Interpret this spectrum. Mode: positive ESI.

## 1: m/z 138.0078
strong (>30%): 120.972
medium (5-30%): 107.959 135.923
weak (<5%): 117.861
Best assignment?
Reads as inorganic or metal-containing ion. Retention 126 s.

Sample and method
Sample origin: Fungi
Acquired on: amaZon X
Preparation in this study: Crude extracts of fungal strains in pure culture analysed by UPLC-ESI-MS/MS on an amaZon X ion trap.
Material: crude extract of pure fungal culture
Setting: root endosphere isolate
Method: UPLC-ESI-MS/MS, amaZon X
Title: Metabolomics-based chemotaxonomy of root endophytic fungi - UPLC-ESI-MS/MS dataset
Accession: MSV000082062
